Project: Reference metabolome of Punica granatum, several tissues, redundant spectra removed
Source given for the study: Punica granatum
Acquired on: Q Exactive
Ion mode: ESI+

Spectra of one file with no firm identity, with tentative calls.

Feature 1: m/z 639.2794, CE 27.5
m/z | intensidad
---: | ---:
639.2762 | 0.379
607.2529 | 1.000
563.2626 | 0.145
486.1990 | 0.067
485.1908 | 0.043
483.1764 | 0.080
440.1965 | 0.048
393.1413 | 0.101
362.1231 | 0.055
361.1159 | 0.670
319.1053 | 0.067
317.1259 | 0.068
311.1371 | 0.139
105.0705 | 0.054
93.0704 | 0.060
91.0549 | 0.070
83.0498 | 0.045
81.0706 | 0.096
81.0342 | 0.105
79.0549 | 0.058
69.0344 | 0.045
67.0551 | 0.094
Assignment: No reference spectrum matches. No formula scored well. Mass differences fit CH4O to 607.2529. Small ions: 105.0705 C8H9+, 93.0704 C7H9+, 91.0549 C7H7+.

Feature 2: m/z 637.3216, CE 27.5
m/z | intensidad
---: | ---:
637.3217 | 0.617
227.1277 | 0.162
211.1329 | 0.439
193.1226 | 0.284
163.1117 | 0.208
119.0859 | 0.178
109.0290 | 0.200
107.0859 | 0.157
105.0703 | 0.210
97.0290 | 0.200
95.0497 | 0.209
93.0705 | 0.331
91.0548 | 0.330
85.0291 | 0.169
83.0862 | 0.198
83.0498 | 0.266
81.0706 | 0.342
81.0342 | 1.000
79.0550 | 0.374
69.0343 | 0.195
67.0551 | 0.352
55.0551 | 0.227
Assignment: Best ion formula, uncertain: C33H49O12+. Confidence 0.56.
Assigned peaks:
  637.3217: precursor
  227.1277: C12H19O4+
  211.1329: C12H19O3+
  193.1226: C12H17O2+
  163.1117: C11H15O+
  119.0859: C9H11+
  109.0290: C6H5O2+
  107.0859: C8H11+
  105.0703: C8H9+
  97.0290: C5H5O2+
  95.0497: C6H7O+
  93.0705: C7H9+
  91.0548: C7H7+
  85.0291: C4H5O2+
  83.0862: C6H11+
  83.0498: C5H7O+
  81.0706: C6H9+
  81.0342: C5H5O+
  79.0550: C6H7+
  69.0343: C4H5O+
  67.0551: C5H7+
  55.0551: C4H7+

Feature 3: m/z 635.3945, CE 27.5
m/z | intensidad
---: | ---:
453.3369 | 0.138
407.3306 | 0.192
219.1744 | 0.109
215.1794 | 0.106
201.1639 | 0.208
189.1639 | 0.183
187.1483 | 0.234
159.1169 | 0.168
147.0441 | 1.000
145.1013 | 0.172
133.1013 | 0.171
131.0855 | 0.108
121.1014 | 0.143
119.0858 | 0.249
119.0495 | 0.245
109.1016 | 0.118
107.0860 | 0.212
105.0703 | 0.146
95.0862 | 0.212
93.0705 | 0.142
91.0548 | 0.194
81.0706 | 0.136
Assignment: Tentatively 3-O-Coumaroylarjunolic acid, CC1(C)CCC2(C(=O)O)CCC3(C)C(=CCC4C5(C)CC(O)C(OC(=O)C=Cc6ccc(O)cc6)C(C)(CO)C5CCC43C)C2C1 or a related isomer (C39H54O7, [M+H]+). Class: Prenol lipids. Confidence 0.51.
Assigned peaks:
  453.3369: C30H45O3+
  407.3306: C29H43O+
  219.1744: C15H23O+
  215.1794: C16H23+
  201.1639: C15H21+
  189.1639: C14H21+
  187.1483: C14H19+
  159.1169: C12H15+
  147.0441: C9H7O2+
  145.1013: C11H13+
  133.1013: C10H13+
  131.0855: C10H11+
  121.1014: C9H13+
  119.0858: C9H11+
  119.0495: C8H7O+
  109.1016: C8H13+
  107.0860: C8H11+
  105.0703: C8H9+
  95.0862: C7H11+
  93.0705: C7H9+
  91.0548: C7H7+
  81.0706: C6H9+
Structure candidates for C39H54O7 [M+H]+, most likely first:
  3-O-trans-p-coumaroyltormentic acid, CC1CCC2(C(=O)O)CCC3(C)C(=CCC4C5(C)CC(O)C(OC(=O)C=Cc6ccc(O)cc6)C(C)(C)C5CCC43C)C2C1(C)O 0.17
  3-O-Coumaroylarjunolic acid, CC1(C)CCC2(C(=O)O)CCC3(C)C(=CCC4C5(C)CC(O)C(OC(=O)C=Cc6ccc(O)cc6)C(C)(CO)C5CCC43C)C2C1 0.04
  CC1(C)CCC2(C(=O)O)CCC3(C)C(=CCC4C5(C)CC(O)C(O)C(C)(COC(=O)C=Cc6ccc(O)cc6)C5CCC43C)C2C1 0.04
  3-O-Coumaroylasiatic acid, CC1CCC2(C(=O)O)CCC3(C)C(=CCC4C5(C)CC(O)C(OC(=O)C=Cc6ccc(O)cc6)C(C)(CO)C5CCC43C)C2C1C 0.03
  none of these 0.72

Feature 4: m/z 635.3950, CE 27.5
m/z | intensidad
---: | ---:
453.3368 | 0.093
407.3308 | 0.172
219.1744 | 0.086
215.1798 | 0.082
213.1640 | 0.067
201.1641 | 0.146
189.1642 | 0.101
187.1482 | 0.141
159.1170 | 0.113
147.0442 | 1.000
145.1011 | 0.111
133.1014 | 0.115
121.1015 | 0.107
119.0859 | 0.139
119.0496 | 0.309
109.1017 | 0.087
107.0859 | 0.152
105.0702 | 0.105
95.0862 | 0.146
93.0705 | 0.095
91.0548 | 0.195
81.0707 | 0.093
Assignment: Tentatively 3-O-Coumaroylarjunolic acid, CC1(C)CCC2(C(=O)O)CCC3(C)C(=CCC4C5(C)CC(O)C(OC(=O)C=Cc6ccc(O)cc6)C(C)(CO)C5CCC43C)C2C1 or a related isomer (C39H54O7, [M+H]+). Class: Prenol lipids. Confidence 0.51.
Assigned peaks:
  453.3368: C30H45O3+
  407.3308: C29H43O+
  219.1744: C15H23O+
  215.1798: C16H23+
  213.1640: C16H21+
  201.1641: C15H21+
  189.1642: C14H21+
  187.1482: C14H19+
  159.1170: C12H15+
  147.0442: C9H7O2+
  145.1011: C11H13+
  133.1014: C10H13+
  121.1015: C9H13+
  119.0859: C9H11+
  119.0496: C8H7O+
  109.1017: C8H13+
  107.0859: C8H11+
  105.0702: C8H9+
  95.0862: C7H11+
  93.0705: C7H9+
  91.0548: C7H7+
  81.0707: C6H9+
Structure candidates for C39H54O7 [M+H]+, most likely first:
  3-O-trans-p-coumaroyltormentic acid, CC1CCC2(C(=O)O)CCC3(C)C(=CCC4C5(C)CC(O)C(OC(=O)C=Cc6ccc(O)cc6)C(C)(C)C5CCC43C)C2C1(C)O 0.17
  3-O-Coumaroylarjunolic acid, CC1(C)CCC2(C(=O)O)CCC3(C)C(=CCC4C5(C)CC(O)C(OC(=O)C=Cc6ccc(O)cc6)C(C)(CO)C5CCC43C)C2C1 0.04
  CC1(C)CCC2(C(=O)O)CCC3(C)C(=CCC4C5(C)CC(O)C(O)C(C)(COC(=O)C=Cc6ccc(O)cc6)C5CCC43C)C2C1 0.04
  3-O-Coumaroylasiatic acid, CC1CCC2(C(=O)O)CCC3(C)C(=CCC4C5(C)CC(O)C(OC(=O)C=Cc6ccc(O)cc6)C(C)(CO)C5CCC43C)C2C1C 0.03
  none of these 0.72

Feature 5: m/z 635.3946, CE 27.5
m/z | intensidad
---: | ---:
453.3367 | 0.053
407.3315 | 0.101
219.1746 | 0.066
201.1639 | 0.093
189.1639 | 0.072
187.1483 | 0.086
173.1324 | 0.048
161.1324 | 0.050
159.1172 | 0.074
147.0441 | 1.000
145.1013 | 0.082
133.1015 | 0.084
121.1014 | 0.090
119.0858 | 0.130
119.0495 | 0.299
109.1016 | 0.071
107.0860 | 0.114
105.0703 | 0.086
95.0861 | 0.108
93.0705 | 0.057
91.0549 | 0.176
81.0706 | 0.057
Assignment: Tentatively 3-O-Coumaroylarjunolic acid, CC1(C)CCC2(C(=O)O)CCC3(C)C(=CCC4C5(C)CC(O)C(OC(=O)C=Cc6ccc(O)cc6)C(C)(CO)C5CCC43C)C2C1 or a related isomer (C39H54O7, [M+H]+). Class: Prenol lipids. Confidence 0.51.
Assigned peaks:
  453.3367: C30H45O3+
  407.3315: C29H43O+
  219.1746: C15H23O+
  201.1639: C15H21+
  189.1639: C14H21+
  187.1483: C14H19+
  173.1324: C13H17+
  161.1324: C12H17+
  159.1172: C12H15+
  147.0441: C9H7O2+
  145.1013: C11H13+
  133.1015: C10H13+
  121.1014: C9H13+
  119.0858: C9H11+
  119.0495: C8H7O+
  109.1016: C8H13+
  107.0860: C8H11+
  105.0703: C8H9+
  95.0861: C7H11+
  93.0705: C7H9+
  91.0549: C7H7+
  81.0706: C6H9+
Structure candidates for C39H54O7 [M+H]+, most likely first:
  3-O-trans-p-coumaroyltormentic acid, CC1CCC2(C(=O)O)CCC3(C)C(=CCC4C5(C)CC(O)C(OC(=O)C=Cc6ccc(O)cc6)C(C)(C)C5CCC43C)C2C1(C)O 0.17
  3-O-Coumaroylarjunolic acid, CC1(C)CCC2(C(=O)O)CCC3(C)C(=CCC4C5(C)CC(O)C(OC(=O)C=Cc6ccc(O)cc6)C(C)(CO)C5CCC43C)C2C1 0.04
  CC1(C)CCC2(C(=O)O)CCC3(C)C(=CCC4C5(C)CC(O)C(O)C(C)(COC(=O)C=Cc6ccc(O)cc6)C5CCC43C)C2C1 0.04
  3-O-Coumaroylasiatic acid, CC1CCC2(C(=O)O)CCC3(C)C(=CCC4C5(C)CC(O)C(OC(=O)C=Cc6ccc(O)cc6)C(C)(CO)C5CCC43C)C2C1C 0.03
  none of these 0.72

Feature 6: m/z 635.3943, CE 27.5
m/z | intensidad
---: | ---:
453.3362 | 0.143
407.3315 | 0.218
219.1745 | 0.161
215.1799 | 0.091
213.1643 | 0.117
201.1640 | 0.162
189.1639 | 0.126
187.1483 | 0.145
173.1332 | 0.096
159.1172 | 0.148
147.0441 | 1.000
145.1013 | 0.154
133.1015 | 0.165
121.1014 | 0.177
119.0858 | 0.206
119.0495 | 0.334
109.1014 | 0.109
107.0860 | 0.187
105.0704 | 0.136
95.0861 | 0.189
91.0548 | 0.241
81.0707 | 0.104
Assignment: Tentatively 3-O-Coumaroylarjunolic acid, CC1(C)CCC2(C(=O)O)CCC3(C)C(=CCC4C5(C)CC(O)C(OC(=O)C=Cc6ccc(O)cc6)C(C)(CO)C5CCC43C)C2C1 or a related isomer (C39H54O7, [M+H]+). Class: Prenol lipids. Confidence 0.51.
Assigned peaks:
  453.3362: C30H45O3+
  407.3315: C29H43O+
  219.1745: C15H23O+
  215.1799: C16H23+
  213.1643: C16H21+
  201.1640: C15H21+
  189.1639: C14H21+
  187.1483: C14H19+
  173.1332: C13H17+
  159.1172: C12H15+
  147.0441: C9H7O2+
  145.1013: C11H13+
  133.1015: C10H13+
  121.1014: C9H13+
  119.0858: C9H11+
  119.0495: C8H7O+
  109.1014: C8H13+
  107.0860: C8H11+
  105.0704: C8H9+
  95.0861: C7H11+
  91.0548: C7H7+
  81.0707: C6H9+
Structure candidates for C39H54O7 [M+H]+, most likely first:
  3-O-trans-p-coumaroyltormentic acid, CC1CCC2(C(=O)O)CCC3(C)C(=CCC4C5(C)CC(O)C(OC(=O)C=Cc6ccc(O)cc6)C(C)(C)C5CCC43C)C2C1(C)O 0.17
  3-O-Coumaroylarjunolic acid, CC1(C)CCC2(C(=O)O)CCC3(C)C(=CCC4C5(C)CC(O)C(OC(=O)C=Cc6ccc(O)cc6)C(C)(CO)C5CCC43C)C2C1 0.04
  CC1(C)CCC2(C(=O)O)CCC3(C)C(=CCC4C5(C)CC(O)C(O)C(C)(COC(=O)C=Cc6ccc(O)cc6)C5CCC43C)C2C1 0.04
  3-O-Coumaroylasiatic acid, CC1CCC2(C(=O)O)CCC3(C)C(=CCC4C5(C)CC(O)C(OC(=O)C=Cc6ccc(O)cc6)C(C)(CO)C5CCC43C)C2C1C 0.03
  none of these 0.72

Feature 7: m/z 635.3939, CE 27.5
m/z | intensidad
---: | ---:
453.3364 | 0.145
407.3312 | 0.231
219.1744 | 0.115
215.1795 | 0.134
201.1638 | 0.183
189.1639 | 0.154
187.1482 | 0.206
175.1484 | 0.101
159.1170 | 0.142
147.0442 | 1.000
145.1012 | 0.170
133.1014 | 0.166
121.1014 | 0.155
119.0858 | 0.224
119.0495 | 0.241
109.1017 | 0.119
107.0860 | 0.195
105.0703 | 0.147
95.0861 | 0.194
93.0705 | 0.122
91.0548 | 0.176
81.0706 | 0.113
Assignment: Tentatively 3-O-Coumaroylarjunolic acid, CC1(C)CCC2(C(=O)O)CCC3(C)C(=CCC4C5(C)CC(O)C(OC(=O)C=Cc6ccc(O)cc6)C(C)(CO)C5CCC43C)C2C1 or a related isomer (C39H54O7, [M+H]+). Class: Prenol lipids. Confidence 0.51.
Assigned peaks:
  453.3364: C30H45O3+
  407.3312: C29H43O+
  219.1744: C15H23O+
  215.1795: C16H23+
  201.1638: C15H21+
  189.1639: C14H21+
  187.1482: C14H19+
  175.1484: C13H19+
  159.1170: C12H15+
  147.0442: C9H7O2+
  145.1012: C11H13+
  133.1014: C10H13+
  121.1014: C9H13+
  119.0858: C9H11+
  119.0495: C8H7O+
  109.1017: C8H13+
  107.0860: C8H11+
  105.0703: C8H9+
  95.0861: C7H11+
  93.0705: C7H9+
  91.0548: C7H7+
  81.0706: C6H9+
Structure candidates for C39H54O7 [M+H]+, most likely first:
  3-O-trans-p-coumaroyltormentic acid, CC1CCC2(C(=O)O)CCC3(C)C(=CCC4C5(C)CC(O)C(OC(=O)C=Cc6ccc(O)cc6)C(C)(C)C5CCC43C)C2C1(C)O 0.17
  3-O-Coumaroylarjunolic acid, CC1(C)CCC2(C(=O)O)CCC3(C)C(=CCC4C5(C)CC(O)C(OC(=O)C=Cc6ccc(O)cc6)C(C)(CO)C5CCC43C)C2C1 0.04
  CC1(C)CCC2(C(=O)O)CCC3(C)C(=CCC4C5(C)CC(O)C(O)C(C)(COC(=O)C=Cc6ccc(O)cc6)C5CCC43C)C2C1 0.04
  3-O-Coumaroylasiatic acid, CC1CCC2(C(=O)O)CCC3(C)C(=CCC4C5(C)CC(O)C(OC(=O)C=Cc6ccc(O)cc6)C(C)(CO)C5CCC43C)C2C1C 0.03
  none of these 0.72

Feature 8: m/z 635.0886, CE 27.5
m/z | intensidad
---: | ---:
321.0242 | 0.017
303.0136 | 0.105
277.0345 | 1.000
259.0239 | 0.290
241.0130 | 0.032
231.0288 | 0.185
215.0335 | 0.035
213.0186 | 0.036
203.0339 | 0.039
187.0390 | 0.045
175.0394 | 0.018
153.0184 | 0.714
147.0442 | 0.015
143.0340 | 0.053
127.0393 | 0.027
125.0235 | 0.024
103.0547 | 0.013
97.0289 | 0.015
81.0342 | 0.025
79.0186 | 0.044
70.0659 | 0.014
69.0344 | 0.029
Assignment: [M+H]+ of C27H22O18; probably Corilagin, O=C(OC1OC2COC(=O)c3cc(O)c(O)c(O)c3-c3c(cc(O)c(O)c3O)C(=O)OC(C2O)C1O)c1cc(O)c(O)c(O)c1 or a near isomer. Class: Tannins. Confidence 0.73.
Assigned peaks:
  277.0345: C13H9O7+
  259.0239: C13H7O6+
  231.0288: C12H7O5+
  187.0390: C11H7O3+
  153.0184: C7H5O4+
  143.0340: C6H7O4+
  79.0186: C5H3O+

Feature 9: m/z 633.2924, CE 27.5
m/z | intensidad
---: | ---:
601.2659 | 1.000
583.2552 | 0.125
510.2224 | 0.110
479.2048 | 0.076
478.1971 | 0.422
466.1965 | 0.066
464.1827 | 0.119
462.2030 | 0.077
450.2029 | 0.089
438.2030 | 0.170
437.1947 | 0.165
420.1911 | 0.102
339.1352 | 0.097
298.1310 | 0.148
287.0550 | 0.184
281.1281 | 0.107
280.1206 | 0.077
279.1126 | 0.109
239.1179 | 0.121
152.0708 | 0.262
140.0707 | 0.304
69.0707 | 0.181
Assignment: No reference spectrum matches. No formula scored well. Mass differences fit CH4O to 601.2659. Small ions: 152.0708 C8H10NO2+, 140.0707 C7H10NO2+.

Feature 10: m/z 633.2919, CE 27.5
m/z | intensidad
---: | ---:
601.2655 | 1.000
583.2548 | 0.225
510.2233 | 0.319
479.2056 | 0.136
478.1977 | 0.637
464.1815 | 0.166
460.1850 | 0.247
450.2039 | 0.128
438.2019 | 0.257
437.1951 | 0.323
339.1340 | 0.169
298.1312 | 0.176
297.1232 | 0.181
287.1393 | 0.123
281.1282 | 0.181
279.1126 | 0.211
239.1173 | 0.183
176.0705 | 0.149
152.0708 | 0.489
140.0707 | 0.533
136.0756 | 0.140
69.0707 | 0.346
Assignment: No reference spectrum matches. No formula scored well. Mass differences fit CH4O to 601.2655. Small ions: 152.0708 C8H10NO2+, 140.0707 C7H10NO2+, 136.0756 C8H10NO+.

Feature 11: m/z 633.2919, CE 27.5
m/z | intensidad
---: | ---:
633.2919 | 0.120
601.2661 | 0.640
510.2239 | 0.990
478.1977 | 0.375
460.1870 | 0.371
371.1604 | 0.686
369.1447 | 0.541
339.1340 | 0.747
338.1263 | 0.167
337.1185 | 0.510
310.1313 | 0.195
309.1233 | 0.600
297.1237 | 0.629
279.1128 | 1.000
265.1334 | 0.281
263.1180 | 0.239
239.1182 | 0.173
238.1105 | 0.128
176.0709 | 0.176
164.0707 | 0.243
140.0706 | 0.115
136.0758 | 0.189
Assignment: [M+H]+ of C34H40N4O8; best candidate, uncertain: C=CC1=C(C)C(Cc2[nH]c(C3c4[nH]c(CC5NC(=O)C(C)=C5CCO)c(C)c4C(=O)C3C(=O)OC)c(CCC(=O)O)c2C)NC1=O. Class: Tetrapyrroles and derivatives. Confidence 0.58.
Assigned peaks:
  633.2919: precursor
  601.2661: C33H37N4O7+ (loss of CH4O)
  510.2239: C27H32N3O7+
  478.1977: C26H28N3O6+
  460.1870: C26H26N3O5+
  371.1604: C20H23N2O5+
  369.1447: C20H21N2O5+
  339.1340: C19H19N2O4+
  338.1263: C19H18N2O4+•
  337.1185: C19H17N2O4+
  310.1313: C18H18N2O3+•
  309.1233: C18H17N2O3+
  297.1237: C17H17N2O3+
  279.1128: C17H15N2O2+
  265.1334: C17H17N2O+
  263.1180: C17H15N2O+
  239.1182: C15H15N2O+
  238.1105: C15H14N2O+•
  176.0709: C10H10NO2+
  164.0707: C9H10NO2+
  140.0706: C7H10NO2+
  136.0758: C8H10NO+
Structure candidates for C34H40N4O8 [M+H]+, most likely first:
  C=CC1=C(C)C(Cc2[nH]c(C3c4[nH]c(CC5NC(=O)C(C)=C5CCO)c(C)c4C(=O)C3C(=O)OC)c(CCC(=O)O)c2C)NC1=O 0.58
  none of these 0.42

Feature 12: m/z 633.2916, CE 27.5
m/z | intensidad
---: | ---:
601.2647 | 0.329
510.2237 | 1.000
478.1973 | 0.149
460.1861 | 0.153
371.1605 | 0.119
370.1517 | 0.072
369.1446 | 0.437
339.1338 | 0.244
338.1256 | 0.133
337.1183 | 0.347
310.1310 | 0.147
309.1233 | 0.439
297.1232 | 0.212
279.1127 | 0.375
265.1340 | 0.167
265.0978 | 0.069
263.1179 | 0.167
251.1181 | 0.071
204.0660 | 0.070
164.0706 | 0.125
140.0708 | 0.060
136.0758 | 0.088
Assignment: [M+H]+ of C34H40N4O8; best candidate, uncertain: C=CC1=C(C)C(Cc2[nH]c(C3c4[nH]c(CC5NC(=O)C(C)=C5CCO)c(C)c4C(=O)C3C(=O)OC)c(CCC(=O)O)c2C)NC1=O. Class: Tetrapyrroles and derivatives. Confidence 0.58.
Assigned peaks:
  510.2237: C27H32N3O7+
  478.1973: C26H28N3O6+
  460.1861: C23H28N2O8+•
  371.1605: C20H23N2O5+
  369.1446: C20H21N2O5+
  339.1338: C19H19N2O4+
  337.1183: C19H17N2O4+
  310.1310: C18H18N2O3+•
  309.1233: C18H17N2O3+
  297.1232: C17H17N2O3+
  279.1127: C17H15N2O2+
  265.1340: C17H17N2O+
  265.0978: C16H13N2O2+
  263.1179: C17H15N2O+
  251.1181: C16H15N2O+
  204.0660: C11H10NO3+
  164.0706: C9H10NO2+
  140.0708: C7H10NO2+
  136.0758: C8H10NO+
Structure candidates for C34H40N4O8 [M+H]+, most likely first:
  C=CC1=C(C)C(Cc2[nH]c(C3c4[nH]c(CC5NC(=O)C(C)=C5CCO)c(C)c4C(=O)C3C(=O)OC)c(CCC(=O)O)c2C)NC1=O 0.58
  none of these 0.42

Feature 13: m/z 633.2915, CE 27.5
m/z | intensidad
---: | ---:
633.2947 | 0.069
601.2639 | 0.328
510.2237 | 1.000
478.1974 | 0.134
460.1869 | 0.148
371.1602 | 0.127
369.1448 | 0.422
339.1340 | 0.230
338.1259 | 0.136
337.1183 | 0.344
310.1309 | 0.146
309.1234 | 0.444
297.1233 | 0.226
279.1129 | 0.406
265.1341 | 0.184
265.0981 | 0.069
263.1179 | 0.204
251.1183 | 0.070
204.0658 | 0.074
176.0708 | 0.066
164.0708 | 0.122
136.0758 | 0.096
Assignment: [M+H]+ of C34H40N4O8; best candidate, uncertain: C=CC1=C(C)C(Cc2[nH]c(C3c4[nH]c(CC5NC(=O)C(C)=C5CCO)c(C)c4C(=O)C3C(=O)OC)c(CCC(=O)O)c2C)NC1=O. Class: Tetrapyrroles and derivatives. Confidence 0.58.
Assigned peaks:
  633.2947: precursor
  510.2237: C27H32N3O7+
  478.1974: C26H28N3O6+
  460.1869: C26H26N3O5+
  371.1602: C20H23N2O5+
  369.1448: C20H21N2O5+
  339.1340: C19H19N2O4+
  338.1259: C19H18N2O4+•
  337.1183: C19H17N2O4+
  310.1309: C18H18N2O3+•
  309.1234: C18H17N2O3+
  297.1233: C17H17N2O3+
  279.1129: C17H15N2O2+
  265.1341: C17H17N2O+
  265.0981: C16H13N2O2+
  263.1179: C17H15N2O+
  251.1183: C16H15N2O+
  204.0658: C11H10NO3+
  176.0708: C10H10NO2+
  164.0708: C9H10NO2+
  136.0758: C8H10NO+
Structure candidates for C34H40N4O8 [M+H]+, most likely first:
  C=CC1=C(C)C(Cc2[nH]c(C3c4[nH]c(CC5NC(=O)C(C)=C5CCO)c(C)c4C(=O)C3C(=O)OC)c(CCC(=O)O)c2C)NC1=O 0.58
  none of these 0.42

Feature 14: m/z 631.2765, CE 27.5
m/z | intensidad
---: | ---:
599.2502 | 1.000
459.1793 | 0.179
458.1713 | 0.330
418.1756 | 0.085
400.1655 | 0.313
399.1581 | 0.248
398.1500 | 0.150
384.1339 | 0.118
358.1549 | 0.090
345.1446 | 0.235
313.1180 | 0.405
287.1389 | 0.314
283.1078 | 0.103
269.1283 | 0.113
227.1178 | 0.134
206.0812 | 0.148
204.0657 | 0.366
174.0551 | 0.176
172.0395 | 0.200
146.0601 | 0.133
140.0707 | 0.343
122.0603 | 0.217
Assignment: Tentatively C=CC1=C(C)C(=Cc2[nH]c(C3c4[nH]c(CC5NC(=O)C(C)=C5CCO)c(C)c4C(=O)C3C(=O)OC)c(CCC(=O)O)c2C)NC1=O or a related isomer (C34H38N4O8, [M+H]+). Class: Tetrapyrroles and derivatives. Confidence 0.51.
Assigned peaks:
  599.2502: C33H35N4O7+ (loss of CH4O)
  459.1793: C26H25N3O5+•
  458.1713: C26H24N3O5+
  418.1756: C24H24N3O4+
  400.1655: C24H22N3O3+
  399.1581: C24H21N3O3+•
  398.1500: C24H20N3O3+
  384.1339: C23H18N3O3+
  358.1549: C22H20N3O2+
  345.1446: C18H21N2O5+
  313.1180: C17H17N2O4+
  287.1389: C16H19N2O3+
  283.1078: C16H15N2O3+
  269.1283: C16H17N2O2+
  227.1178: C14H15N2O+
  206.0812: C11H12NO3+
  204.0657: C11H10NO3+
  174.0551: C10H8NO2+
  172.0395: C10H6NO2+
  146.0601: C9H8NO+
  140.0707: C7H10NO2+
  122.0603: C7H8NO+
Structure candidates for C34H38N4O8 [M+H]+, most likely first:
  C=CC1=C(C)C(=Cc2[nH]c(C3c4[nH]c(CC5NC(=O)C(C)=C5CCO)c(C)c4C(=O)C3C(=O)OC)c(CCC(=O)O)c2C)NC1=O 0.38
  C=CC1=C(C)C(c2[nH]c(C3c4[nH]c(Cc5[nH]c(C=O)c(C)c5CCO)c(C)c4C(=O)C3C(=O)OC)c(CCC(=O)O)c2C)NC1=O 0.06
  none of these 0.56

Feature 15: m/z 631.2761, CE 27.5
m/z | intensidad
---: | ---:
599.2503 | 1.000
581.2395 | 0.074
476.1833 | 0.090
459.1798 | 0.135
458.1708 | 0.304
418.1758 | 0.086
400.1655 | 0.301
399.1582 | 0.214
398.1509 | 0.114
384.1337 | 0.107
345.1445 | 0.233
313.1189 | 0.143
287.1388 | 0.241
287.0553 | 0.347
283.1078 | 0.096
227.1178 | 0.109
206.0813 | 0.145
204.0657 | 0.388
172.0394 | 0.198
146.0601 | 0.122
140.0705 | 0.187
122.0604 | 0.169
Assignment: Tentatively C=CC1=C(C)C(=Cc2[nH]c(C3c4[nH]c(CC5NC(=O)C(C)=C5CCO)c(C)c4C(=O)C3C(=O)OC)c(CCC(=O)O)c2C)NC1=O or a related isomer (C34H38N4O8, [M+H]+). Class: Tetrapyrroles and derivatives. Confidence 0.51.
Assigned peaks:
  599.2503: C33H35N4O7+ (loss of CH4O)
  581.2395: C33H33N4O6+ (loss of CH6O2)
  476.1833: C26H26N3O6+
  458.1708: C26H24N3O5+
  418.1758: C24H24N3O4+
  400.1655: C24H22N3O3+
  399.1582: C24H21N3O3+•
  398.1509: C24H20N3O3+
  345.1445: C18H21N2O5+
  313.1189: C17H17N2O4+
  287.1388: C16H19N2O3+
  287.0553: C15H11O6+
  283.1078: C16H15N2O3+
  227.1178: C14H15N2O+
  206.0813: C11H12NO3+
  204.0657: C11H10NO3+
  172.0394: C10H6NO2+
  146.0601: C9H8NO+
  140.0705: C7H10NO2+
  122.0604: C7H8NO+
Structure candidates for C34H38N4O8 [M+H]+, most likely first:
  C=CC1=C(C)C(=Cc2[nH]c(C3c4[nH]c(CC5NC(=O)C(C)=C5CCO)c(C)c4C(=O)C3C(=O)OC)c(CCC(=O)O)c2C)NC1=O 0.38
  C=CC1=C(C)C(c2[nH]c(C3c4[nH]c(Cc5[nH]c(C=O)c(C)c5CCO)c(C)c4C(=O)C3C(=O)OC)c(CCC(=O)O)c2C)NC1=O 0.06
  none of these 0.56

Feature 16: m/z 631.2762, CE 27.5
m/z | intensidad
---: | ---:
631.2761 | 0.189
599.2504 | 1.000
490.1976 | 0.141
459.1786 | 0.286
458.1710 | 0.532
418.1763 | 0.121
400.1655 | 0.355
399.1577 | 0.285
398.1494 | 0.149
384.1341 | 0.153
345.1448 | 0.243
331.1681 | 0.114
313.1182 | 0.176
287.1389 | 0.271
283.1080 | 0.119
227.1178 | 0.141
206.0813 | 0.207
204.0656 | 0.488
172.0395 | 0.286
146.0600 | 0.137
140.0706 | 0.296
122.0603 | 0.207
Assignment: Tentatively C=CC1=C(C)C(=Cc2[nH]c(C3c4[nH]c(CC5NC(=O)C(C)=C5CCO)c(C)c4C(=O)C3C(=O)OC)c(CCC(=O)O)c2C)NC1=O or a related isomer (C34H38N4O8, [M+H]+). Class: Tetrapyrroles and derivatives. Confidence 0.51.
Assigned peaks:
  631.2761: precursor
  599.2504: C33H35N4O7+ (loss of CH4O)
  490.1976: C27H28N3O6+
  459.1786: C26H25N3O5+•
  458.1710: C26H24N3O5+
  418.1763: C24H24N3O4+
  400.1655: C24H22N3O3+
  399.1577: C24H21N3O3+•
  384.1341: C23H18N3O3+
  345.1448: C18H21N2O5+
  331.1681: C21H21N3O+•
  313.1182: C17H17N2O4+
  287.1389: C16H19N2O3+
  283.1080: C16H15N2O3+
  227.1178: C14H15N2O+
  206.0813: C11H12NO3+
  204.0656: C11H10NO3+
  172.0395: C10H6NO2+
  146.0600: C9H8NO+
  140.0706: C7H10NO2+
  122.0603: C7H8NO+
Structure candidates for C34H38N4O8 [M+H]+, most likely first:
  C=CC1=C(C)C(=Cc2[nH]c(C3c4[nH]c(CC5NC(=O)C(C)=C5CCO)c(C)c4C(=O)C3C(=O)OC)c(CCC(=O)O)c2C)NC1=O 0.38
  C=CC1=C(C)C(c2[nH]c(C3c4[nH]c(Cc5[nH]c(C=O)c(C)c5CCO)c(C)c4C(=O)C3C(=O)OC)c(CCC(=O)O)c2C)NC1=O 0.06
  none of these 0.56

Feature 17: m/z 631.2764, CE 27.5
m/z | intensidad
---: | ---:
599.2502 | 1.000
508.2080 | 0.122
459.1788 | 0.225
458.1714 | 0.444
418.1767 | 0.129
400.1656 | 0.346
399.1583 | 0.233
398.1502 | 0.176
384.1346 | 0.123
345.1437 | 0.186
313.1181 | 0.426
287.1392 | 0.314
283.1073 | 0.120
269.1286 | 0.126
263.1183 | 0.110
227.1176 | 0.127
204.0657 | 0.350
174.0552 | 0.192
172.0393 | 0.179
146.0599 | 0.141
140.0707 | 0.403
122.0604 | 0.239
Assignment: Tentatively C=CC1=C(C)C(=Cc2[nH]c(C3c4[nH]c(CC5NC(=O)C(C)=C5CCO)c(C)c4C(=O)C3C(=O)OC)c(CCC(=O)O)c2C)NC1=O or a related isomer (C34H38N4O8, [M+H]+). Class: Tetrapyrroles and derivatives. Confidence 0.51.
Assigned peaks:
  599.2502: C33H35N4O7+ (loss of CH4O)
  508.2080: C27H30N3O7+
  459.1788: C26H25N3O5+•
  458.1714: C26H24N3O5+
  418.1767: C24H24N3O4+
  400.1656: C24H22N3O3+
  399.1583: C24H21N3O3+•
  398.1502: C24H20N3O3+
  384.1346: C23H18N3O3+
  313.1181: C17H17N2O4+
  287.1392: C16H19N2O3+
  283.1073: C16H15N2O3+
  269.1286: C16H17N2O2+
  263.1183: C17H15N2O+
  227.1176: C14H15N2O+
  204.0657: C11H10NO3+
  174.0552: C10H8NO2+
  172.0393: C10H6NO2+
  146.0599: C9H8NO+
  140.0707: C7H10NO2+
  122.0604: C7H8NO+
Structure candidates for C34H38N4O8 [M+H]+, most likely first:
  C=CC1=C(C)C(=Cc2[nH]c(C3c4[nH]c(CC5NC(=O)C(C)=C5CCO)c(C)c4C(=O)C3C(=O)OC)c(CCC(=O)O)c2C)NC1=O 0.38
  C=CC1=C(C)C(c2[nH]c(C3c4[nH]c(Cc5[nH]c(C=O)c(C)c5CCO)c(C)c4C(=O)C3C(=O)OC)c(CCC(=O)O)c2C)NC1=O 0.06
  none of these 0.56

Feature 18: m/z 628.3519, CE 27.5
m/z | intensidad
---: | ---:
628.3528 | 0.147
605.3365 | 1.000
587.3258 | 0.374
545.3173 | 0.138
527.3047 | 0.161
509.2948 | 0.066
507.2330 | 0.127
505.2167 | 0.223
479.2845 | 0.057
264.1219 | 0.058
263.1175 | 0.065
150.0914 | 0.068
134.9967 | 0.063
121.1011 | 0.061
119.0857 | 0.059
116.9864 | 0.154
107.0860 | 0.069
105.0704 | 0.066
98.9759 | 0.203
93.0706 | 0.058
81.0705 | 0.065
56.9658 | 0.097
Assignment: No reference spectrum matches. No formula scored well. Small ions: 150.0914 C9H12NO+, 121.1011 C9H13+, 119.0857 C9H11+, 107.0860 C8H11+, 105.0704 C8H9+, 81.0705 C6H9+.

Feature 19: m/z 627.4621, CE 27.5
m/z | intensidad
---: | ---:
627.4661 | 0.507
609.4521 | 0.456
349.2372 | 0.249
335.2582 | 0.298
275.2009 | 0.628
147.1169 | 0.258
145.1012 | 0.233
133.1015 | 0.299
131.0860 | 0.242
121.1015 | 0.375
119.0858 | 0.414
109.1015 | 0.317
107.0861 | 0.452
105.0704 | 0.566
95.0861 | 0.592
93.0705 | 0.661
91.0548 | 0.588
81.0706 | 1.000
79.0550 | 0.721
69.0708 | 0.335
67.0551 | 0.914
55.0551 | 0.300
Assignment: Best ion formula, uncertain: C39H63O6+.
Assigned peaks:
  627.4661: precursor
  609.4521: C39H61O5+ (loss of H2O)
  349.2372: C21H33O4+
  335.2582: C21H35O3+
  275.2009: C18H27O2+
  147.1169: C11H15+
  145.1012: C11H13+
  133.1015: C10H13+
  131.0860: C10H11+
  121.1015: C9H13+
  119.0858: C9H11+
  109.1015: C8H13+
  107.0861: C8H11+
  105.0704: C8H9+
  95.0861: C7H11+
  93.0705: C7H9+
  91.0548: C7H7+
  81.0706: C6H9+
  79.0550: C6H7+
  69.0708: C5H9+
  67.0551: C5H7+
  55.0551: C4H7+

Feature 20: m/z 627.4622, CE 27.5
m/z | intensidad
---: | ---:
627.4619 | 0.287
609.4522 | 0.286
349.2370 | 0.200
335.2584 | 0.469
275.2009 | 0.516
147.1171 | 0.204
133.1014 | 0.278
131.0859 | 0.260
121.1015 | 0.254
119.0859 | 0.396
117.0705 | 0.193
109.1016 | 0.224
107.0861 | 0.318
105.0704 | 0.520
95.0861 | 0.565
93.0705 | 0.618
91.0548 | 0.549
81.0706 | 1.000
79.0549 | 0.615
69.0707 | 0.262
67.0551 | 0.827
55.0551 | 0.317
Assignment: Best ion formula, uncertain: C39H63O6+.
Assigned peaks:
  627.4619: precursor
  609.4522: C39H61O5+ (loss of H2O)
  349.2370: C21H33O4+
  335.2584: C21H35O3+
  275.2009: C18H27O2+
  147.1171: C11H15+
  133.1014: C10H13+
  131.0859: C10H11+
  121.1015: C9H13+
  119.0859: C9H11+
  117.0705: C9H9+
  109.1016: C8H13+
  107.0861: C8H11+
  105.0704: C8H9+
  95.0861: C7H11+
  93.0705: C7H9+
  91.0548: C7H7+
  81.0706: C6H9+
  79.0549: C6H7+
  69.0707: C5H9+
  67.0551: C5H7+
  55.0551: C4H7+

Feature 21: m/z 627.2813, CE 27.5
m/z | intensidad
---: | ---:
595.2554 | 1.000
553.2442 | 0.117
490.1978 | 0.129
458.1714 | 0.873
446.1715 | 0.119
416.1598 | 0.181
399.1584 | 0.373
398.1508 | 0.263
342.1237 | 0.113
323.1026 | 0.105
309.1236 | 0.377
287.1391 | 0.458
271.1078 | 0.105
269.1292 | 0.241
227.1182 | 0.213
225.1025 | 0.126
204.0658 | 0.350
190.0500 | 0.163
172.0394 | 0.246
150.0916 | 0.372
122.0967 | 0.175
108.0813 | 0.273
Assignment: [M+H]+ of C35H38N4O7; best candidate, uncertain: C=CC1=C(C)C(=Cc2[nH]c(C3c4[nH]c(Cc5[nH]c(C=O)c(C)c5CC)c(C)c4C(=O)C3C(=O)OC)c(CCC(=O)O)c2C)NC1=O. Class: Tetrapyrroles and derivatives. Confidence 0.55.
Assigned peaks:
  595.2554: C34H35N4O6+ (loss of CH4O)
  553.2442: C32H33N4O5+ (loss of C3H6O2)
  490.1978: C27H28N3O6+
  458.1714: C26H24N3O5+
  446.1715: C25H24N3O5+
  399.1584: C24H21N3O3+•
  398.1508: C24H20N3O3+
  342.1237: C21H16N3O2+
  323.1026: C18H15N2O4+
  309.1236: C18H17N2O3+
  287.1391: C16H19N2O3+
  271.1078: C15H15N2O3+
  269.1292: C16H17N2O2+
  227.1182: C14H15N2O+
  225.1025: C14H13N2O+
  204.0658: C11H10NO3+
  190.0500: C10H8NO3+
  172.0394: C10H6NO2+
  150.0916: C9H12NO+
  122.0967: C8H12N+
  108.0813: C7H10N+
Structure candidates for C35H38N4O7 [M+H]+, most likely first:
  C=CC1=C(C)C(=Cc2[nH]c(C3c4[nH]c(Cc5[nH]c(C=O)c(C)c5CC)c(C)c4C(=O)C3C(=O)OC)c(CCC(=O)O)c2C)NC1=O 0.55
  none of these 0.45

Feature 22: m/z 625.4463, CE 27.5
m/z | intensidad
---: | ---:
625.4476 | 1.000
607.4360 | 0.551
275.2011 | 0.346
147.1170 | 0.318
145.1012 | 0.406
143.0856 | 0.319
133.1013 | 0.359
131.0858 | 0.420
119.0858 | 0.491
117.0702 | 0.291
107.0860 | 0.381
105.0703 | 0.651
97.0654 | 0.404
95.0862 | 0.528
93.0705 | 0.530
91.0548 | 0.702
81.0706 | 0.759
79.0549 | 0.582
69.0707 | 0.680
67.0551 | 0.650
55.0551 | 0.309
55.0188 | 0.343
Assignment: Best ion formula, uncertain: C39H61O6+. Confidence 0.81.
Assigned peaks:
  625.4476: precursor
  607.4360: C39H59O5+ (loss of H2O)
  275.2011: C18H27O2+
  147.1170: C11H15+
  145.1012: C11H13+
  143.0856: C11H11+
  133.1013: C10H13+
  131.0858: C10H11+
  119.0858: C9H11+
  117.0702: C9H9+
  107.0860: C8H11+
  105.0703: C8H9+
  97.0654: C6H9O+
  95.0862: C7H11+
  93.0705: C7H9+
  91.0548: C7H7+
  81.0706: C6H9+
  79.0549: C6H7+
  69.0707: C5H9+
  67.0551: C5H7+
  55.0551: C4H7+
  55.0188: C3H3O+
